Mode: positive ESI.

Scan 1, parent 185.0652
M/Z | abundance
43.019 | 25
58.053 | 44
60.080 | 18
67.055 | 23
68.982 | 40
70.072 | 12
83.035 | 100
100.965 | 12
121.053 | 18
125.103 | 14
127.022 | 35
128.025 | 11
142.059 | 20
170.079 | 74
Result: Losses from the precursor: HNCO to 142.059. Fragments with one fitting formula: 67.055 C5H7+, 43.019 C2H3O+. No formula scored well. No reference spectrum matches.

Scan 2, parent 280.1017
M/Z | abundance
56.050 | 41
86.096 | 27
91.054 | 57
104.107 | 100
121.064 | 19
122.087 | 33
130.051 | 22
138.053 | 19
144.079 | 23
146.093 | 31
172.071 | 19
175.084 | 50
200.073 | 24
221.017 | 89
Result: Fragments with one fitting formula: 130.051 C5H8NO3+, 104.107 C5H14NO+, 91.054 C7H7+, 86.096 C5H12N+, 56.050 C3H6N+. Commonly read as 104.107 (choline), 91.054 (benzyl or tropylium), 86.096 (leucine or isoleucine immonium), though other structures fit. No formula scored well. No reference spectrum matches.

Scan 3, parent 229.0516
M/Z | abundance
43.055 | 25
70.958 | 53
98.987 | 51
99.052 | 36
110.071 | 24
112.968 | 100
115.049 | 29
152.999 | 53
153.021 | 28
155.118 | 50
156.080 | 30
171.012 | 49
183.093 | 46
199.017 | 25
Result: Fragments with one fitting formula: 43.055 C3H7+. No formula scored well. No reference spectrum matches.

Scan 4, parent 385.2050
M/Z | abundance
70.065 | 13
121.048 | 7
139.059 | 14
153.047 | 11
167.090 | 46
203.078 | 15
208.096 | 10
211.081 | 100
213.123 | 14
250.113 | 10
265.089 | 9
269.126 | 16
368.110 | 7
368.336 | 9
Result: Fragments with one fitting formula: 70.065 C4H8N+. No formula scored well. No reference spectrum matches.

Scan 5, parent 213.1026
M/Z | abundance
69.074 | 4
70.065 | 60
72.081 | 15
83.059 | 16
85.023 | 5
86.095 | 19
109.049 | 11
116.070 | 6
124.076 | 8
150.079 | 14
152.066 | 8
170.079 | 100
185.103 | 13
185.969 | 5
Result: Likely formula C13H12N2O ([M+H]+, ion C13H13N2O+).

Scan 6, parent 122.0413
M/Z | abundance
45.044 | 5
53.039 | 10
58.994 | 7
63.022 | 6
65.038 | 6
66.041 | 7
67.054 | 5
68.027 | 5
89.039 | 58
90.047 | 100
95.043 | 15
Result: No formula scored well. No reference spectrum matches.

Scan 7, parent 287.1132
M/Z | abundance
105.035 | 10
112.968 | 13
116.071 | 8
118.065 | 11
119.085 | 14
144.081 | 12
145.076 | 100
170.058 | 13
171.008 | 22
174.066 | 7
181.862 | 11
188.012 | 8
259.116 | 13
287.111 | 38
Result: Fragments with one fitting formula: 144.081 C10H10N+, 118.065 C8H8N+, 116.071 C5H10NO2+. Formula candidates: C14H15N4O3+ (score 0.10, explains 70%). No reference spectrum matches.

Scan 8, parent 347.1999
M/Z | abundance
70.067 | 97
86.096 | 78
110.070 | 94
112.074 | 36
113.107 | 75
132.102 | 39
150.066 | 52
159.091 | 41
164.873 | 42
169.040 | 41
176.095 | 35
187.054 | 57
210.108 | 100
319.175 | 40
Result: Fragments with one fitting formula: 159.091 C10H11N2+, 113.107 C6H13N2+, 86.096 C5H12N+. Commonly read as 159.091 (tryptophan immonium), 86.096 (leucine or isoleucine immonium), though other structures fit. No formula scored well. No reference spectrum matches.

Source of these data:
Source: Homo sapiens
Acquired on: 6545 Q-TOF LC/MS
Study: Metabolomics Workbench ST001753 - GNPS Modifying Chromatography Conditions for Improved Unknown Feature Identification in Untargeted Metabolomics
Tags: GNPS
Accession: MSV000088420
